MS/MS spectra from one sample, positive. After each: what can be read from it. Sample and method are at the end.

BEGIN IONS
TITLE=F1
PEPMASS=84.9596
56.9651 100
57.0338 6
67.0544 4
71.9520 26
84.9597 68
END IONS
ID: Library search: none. No confident formula. Precursor loses CO to 56.9651. Retention 1162 s.

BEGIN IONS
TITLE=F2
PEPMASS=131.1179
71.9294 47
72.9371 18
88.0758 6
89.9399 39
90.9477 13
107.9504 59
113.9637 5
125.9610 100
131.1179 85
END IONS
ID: Composition C6H15N2O+; not identified further. Much of the strong signal is not assigned to this ion. Retention 1162 s.

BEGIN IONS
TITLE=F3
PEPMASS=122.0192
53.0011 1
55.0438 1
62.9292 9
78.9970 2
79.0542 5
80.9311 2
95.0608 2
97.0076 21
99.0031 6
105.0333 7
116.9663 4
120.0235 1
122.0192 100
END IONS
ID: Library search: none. No confident formula. Retention 1162 s.

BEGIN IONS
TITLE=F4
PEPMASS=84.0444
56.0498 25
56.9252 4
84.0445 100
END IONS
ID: C4H6NO+; most likely C4H5NO as [M+H]+. No structure assigned. This scan alone may not settle the call. Retention 1162 s.

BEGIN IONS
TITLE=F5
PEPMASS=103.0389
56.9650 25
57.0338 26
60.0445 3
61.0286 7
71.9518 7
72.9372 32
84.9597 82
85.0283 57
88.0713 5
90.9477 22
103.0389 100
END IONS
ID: Fragments: 85.0283 C4H5O2+, 61.0286 C2H5O2+, 57.0338 C3H5O+. C4H7O3+; most likely C4H6O3 as [M+H]+. No structure assigned. Retention 1163 s.

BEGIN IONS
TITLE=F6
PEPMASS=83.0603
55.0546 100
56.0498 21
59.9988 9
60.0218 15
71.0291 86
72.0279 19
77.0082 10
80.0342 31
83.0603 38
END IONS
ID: C4H7N2+; most likely C4H6N2 as [M+H]+. No structure assigned. Retention 1164 s.

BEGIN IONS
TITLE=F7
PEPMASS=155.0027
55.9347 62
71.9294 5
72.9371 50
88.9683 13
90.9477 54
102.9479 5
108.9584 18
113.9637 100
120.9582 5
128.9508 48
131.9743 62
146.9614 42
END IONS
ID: Likely inorganic or metal-containing ion. Retention 1164 s.

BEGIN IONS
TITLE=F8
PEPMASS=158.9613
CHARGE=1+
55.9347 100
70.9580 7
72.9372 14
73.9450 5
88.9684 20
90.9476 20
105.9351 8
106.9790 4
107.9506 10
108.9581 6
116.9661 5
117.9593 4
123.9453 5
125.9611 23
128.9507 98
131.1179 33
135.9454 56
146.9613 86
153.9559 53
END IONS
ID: Likely inorganic or metal-containing ion. Retention 1165 s.

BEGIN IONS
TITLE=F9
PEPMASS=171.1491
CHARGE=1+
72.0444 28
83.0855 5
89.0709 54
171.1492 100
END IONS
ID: Fragment formulas: 89.0709 C3H9N2O+, 83.0855 C6H11+, 72.0444 C3H6NO+. C9H19N2O+; most likely C9H18N2O as [M+H]+. No structure assigned. Retention 1165 s.
Candidates for C9H18N2O [M+H]+, with the chance of each: 28% 3-Cyclohexyl-1,1-dimethylurea, CN(C)C(=O)NC1CCCCC1; 72% something else

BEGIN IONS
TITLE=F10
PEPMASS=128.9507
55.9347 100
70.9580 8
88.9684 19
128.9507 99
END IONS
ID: Likely inorganic or metal-containing ion. Retention 1165 s.

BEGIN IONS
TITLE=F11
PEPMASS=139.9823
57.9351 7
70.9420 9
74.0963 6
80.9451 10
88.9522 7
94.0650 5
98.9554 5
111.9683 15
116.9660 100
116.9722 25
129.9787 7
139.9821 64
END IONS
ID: Likely inorganic or metal-containing ion. Retention 1165 s.

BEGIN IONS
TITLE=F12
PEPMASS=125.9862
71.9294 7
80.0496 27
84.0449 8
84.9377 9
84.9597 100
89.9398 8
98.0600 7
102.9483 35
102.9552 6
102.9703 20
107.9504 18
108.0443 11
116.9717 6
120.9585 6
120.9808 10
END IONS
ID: Likely inorganic or metal-containing ion. Retention 1165 s.

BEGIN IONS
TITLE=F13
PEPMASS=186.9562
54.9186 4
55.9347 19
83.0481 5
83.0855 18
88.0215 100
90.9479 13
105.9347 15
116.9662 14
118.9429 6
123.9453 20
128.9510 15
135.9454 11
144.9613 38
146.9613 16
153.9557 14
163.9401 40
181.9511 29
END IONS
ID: Likely inorganic or metal-containing ion. Retention 1166 s.

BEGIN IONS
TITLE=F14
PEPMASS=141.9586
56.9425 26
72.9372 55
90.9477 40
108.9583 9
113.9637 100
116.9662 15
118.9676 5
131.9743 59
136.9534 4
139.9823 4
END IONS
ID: Likely inorganic or metal-containing ion. Retention 1166 s.

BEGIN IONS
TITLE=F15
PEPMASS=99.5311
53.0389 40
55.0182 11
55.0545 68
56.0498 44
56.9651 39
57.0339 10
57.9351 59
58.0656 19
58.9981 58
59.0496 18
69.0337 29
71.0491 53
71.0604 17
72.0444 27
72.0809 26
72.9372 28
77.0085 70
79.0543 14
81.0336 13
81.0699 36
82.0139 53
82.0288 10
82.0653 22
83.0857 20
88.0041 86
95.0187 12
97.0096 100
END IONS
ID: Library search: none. No confident formula. Retention 1167 s.

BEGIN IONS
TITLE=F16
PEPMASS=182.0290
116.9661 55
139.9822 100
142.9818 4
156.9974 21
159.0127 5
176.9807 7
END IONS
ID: Likely inorganic or metal-containing ion. Retention 1167 s.

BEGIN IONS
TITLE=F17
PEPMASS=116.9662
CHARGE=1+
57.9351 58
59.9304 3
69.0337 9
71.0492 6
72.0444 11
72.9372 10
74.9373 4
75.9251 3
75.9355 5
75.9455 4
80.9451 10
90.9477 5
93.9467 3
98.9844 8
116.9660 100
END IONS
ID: Likely inorganic or metal-containing ion. Retention 1167 s.

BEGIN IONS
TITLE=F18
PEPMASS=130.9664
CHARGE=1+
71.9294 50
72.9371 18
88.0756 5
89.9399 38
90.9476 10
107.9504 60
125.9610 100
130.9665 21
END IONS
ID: Likely inorganic or metal-containing ion. Retention 1167 s.

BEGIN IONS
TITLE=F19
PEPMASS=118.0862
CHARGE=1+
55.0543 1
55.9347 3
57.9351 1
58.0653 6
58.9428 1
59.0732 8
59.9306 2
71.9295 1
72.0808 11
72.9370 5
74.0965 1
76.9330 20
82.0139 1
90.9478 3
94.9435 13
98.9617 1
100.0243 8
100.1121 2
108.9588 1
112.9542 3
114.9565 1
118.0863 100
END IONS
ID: Assigned ions: 74.0965 C4H12N+, 72.0808 C4H10N+, 58.0653 C3H8N+, 55.0543 C4H7+. Composition C5H12NO2+; not identified further. Retention 1167 s.

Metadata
Source: Homo sapiens
Preparation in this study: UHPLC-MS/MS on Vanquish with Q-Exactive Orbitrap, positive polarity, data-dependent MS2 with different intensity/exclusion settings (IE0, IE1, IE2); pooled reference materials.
Material: plasma
Method: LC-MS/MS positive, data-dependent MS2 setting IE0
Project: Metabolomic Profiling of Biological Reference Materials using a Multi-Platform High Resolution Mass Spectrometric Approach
Tags: Metabolomics, Biofluid
